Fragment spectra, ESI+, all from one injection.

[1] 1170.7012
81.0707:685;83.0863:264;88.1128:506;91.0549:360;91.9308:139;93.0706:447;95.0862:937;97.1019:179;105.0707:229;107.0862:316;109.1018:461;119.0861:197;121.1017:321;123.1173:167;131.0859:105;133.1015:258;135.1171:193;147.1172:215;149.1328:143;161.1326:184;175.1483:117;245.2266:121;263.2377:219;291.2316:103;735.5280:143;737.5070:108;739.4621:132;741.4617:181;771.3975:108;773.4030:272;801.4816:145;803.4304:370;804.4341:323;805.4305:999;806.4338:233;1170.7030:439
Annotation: By mass alone: 121.1017 C9H13+, 109.1018 C8H13+, 107.0862 C8H11+, 95.0862 C7H11+, 93.0706 C7H9+, 91.0549 C7H7+, 88.1128 C5H14N+, 81.0707 C6H9+. Possible markers: 91.0549 (benzyl or tropylium). No formula scored well. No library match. Retention 14.5 min.

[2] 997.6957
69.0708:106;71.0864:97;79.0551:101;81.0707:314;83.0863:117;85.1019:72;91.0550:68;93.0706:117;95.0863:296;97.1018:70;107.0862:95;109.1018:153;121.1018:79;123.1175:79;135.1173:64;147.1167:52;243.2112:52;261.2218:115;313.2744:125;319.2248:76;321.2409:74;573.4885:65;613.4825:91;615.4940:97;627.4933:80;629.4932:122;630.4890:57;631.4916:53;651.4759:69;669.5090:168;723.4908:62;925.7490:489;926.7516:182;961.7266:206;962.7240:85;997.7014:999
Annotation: Precursor loses HCl to 961.7266. By mass alone: 109.1018 C8H13+, 95.0863 C7H11+, 93.0706 C7H9+, 83.0863 C6H11+, 81.0707 C6H9+, 79.0551 C6H7+, 71.0864 C5H11+, 69.0708 C5H9+. No formula scored well. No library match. Retention 14.6 min.

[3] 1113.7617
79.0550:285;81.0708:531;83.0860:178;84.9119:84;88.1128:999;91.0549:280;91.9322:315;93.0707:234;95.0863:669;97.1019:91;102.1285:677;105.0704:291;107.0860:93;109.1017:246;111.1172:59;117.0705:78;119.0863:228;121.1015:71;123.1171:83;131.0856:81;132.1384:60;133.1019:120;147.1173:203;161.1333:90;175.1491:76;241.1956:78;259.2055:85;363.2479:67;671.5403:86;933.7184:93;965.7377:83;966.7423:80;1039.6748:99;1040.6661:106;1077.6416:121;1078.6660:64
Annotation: By mass alone: 109.1017 C8H13+, 105.0704 C8H9+, 102.1285 C6H16N+, 95.0863 C7H11+, 91.0549 C7H7+, 88.1128 C5H14N+, 81.0708 C6H9+, 79.0550 C6H7+. Possible markers: 91.0549 (benzyl or tropylium). No formula scored well. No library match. Retention 14.6 min.

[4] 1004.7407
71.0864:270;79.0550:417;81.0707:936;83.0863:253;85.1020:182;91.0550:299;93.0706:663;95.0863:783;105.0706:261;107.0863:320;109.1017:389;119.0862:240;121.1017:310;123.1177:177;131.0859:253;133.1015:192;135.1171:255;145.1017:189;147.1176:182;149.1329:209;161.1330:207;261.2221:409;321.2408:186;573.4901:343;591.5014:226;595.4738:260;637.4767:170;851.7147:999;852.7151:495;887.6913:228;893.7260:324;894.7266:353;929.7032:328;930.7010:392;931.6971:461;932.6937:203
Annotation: By mass alone: 121.1017 C9H13+, 109.1017 C8H13+, 107.0863 C8H11+, 95.0863 C7H11+, 93.0706 C7H9+, 91.0550 C7H7+, 81.0707 C6H9+, 79.0550 C6H7+. Possible markers: 91.0550 (benzyl or tropylium). No formula scored well. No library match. Retention 14.6 min.

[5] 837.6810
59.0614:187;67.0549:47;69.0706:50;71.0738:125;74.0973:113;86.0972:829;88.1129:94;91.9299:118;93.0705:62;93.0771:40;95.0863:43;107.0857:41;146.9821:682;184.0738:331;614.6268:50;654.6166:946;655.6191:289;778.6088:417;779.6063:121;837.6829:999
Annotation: Precursor loses C3H9N to 778.6088. Likely formula C47H95N2O6P ([M+Na]+, ion C47H95N2NaO6P+). Class: Sphingolipids. Retention 14.6 min.

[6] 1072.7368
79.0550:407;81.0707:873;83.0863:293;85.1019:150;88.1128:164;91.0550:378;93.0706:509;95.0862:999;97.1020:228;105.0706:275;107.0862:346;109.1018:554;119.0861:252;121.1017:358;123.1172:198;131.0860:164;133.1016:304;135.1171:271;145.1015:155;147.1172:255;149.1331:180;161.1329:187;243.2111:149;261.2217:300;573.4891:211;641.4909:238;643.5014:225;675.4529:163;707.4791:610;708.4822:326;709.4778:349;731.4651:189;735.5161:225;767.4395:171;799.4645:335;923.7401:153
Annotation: By mass alone: 121.1017 C9H13+, 109.1018 C8H13+, 107.0862 C8H11+, 95.0862 C7H11+, 93.0706 C7H9+, 91.0550 C7H7+, 81.0707 C6H9+, 79.0550 C6H7+. Possible markers: 91.0550 (benzyl or tropylium). No formula scored well. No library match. Retention 14.6 min.

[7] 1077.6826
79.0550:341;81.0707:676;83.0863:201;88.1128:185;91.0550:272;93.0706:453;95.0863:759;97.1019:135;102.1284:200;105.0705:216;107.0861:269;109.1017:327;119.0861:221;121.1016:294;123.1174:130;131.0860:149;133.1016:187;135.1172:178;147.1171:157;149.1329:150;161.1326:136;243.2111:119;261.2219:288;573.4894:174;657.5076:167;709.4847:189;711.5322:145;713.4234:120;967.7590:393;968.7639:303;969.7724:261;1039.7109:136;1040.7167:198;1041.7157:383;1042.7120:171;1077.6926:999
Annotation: Precursor loses HCl to 1041.7157. By mass alone: 121.1016 C9H13+, 109.1017 C8H13+, 107.0861 C8H11+, 95.0863 C7H11+, 93.0706 C7H9+, 91.0550 C7H7+, 81.0707 C6H9+, 79.0550 C6H7+. Possible markers: 91.0550 (benzyl or tropylium). No formula scored well. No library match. Retention 14.6 min.

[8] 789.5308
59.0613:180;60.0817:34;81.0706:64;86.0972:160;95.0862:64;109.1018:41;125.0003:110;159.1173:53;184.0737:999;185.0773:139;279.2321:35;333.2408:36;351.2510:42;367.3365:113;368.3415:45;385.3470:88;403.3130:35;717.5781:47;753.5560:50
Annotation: By mass alone: 159.1173 C12H15+, 95.0862 C7H11+, 86.0972 C5H12N+, 81.0706 C6H9+, 59.0613 C2H7N2+. No formula scored well. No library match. Retention 14.6 min.

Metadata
Source: Homo sapiens
MS platform: Q-Exactive
Preparation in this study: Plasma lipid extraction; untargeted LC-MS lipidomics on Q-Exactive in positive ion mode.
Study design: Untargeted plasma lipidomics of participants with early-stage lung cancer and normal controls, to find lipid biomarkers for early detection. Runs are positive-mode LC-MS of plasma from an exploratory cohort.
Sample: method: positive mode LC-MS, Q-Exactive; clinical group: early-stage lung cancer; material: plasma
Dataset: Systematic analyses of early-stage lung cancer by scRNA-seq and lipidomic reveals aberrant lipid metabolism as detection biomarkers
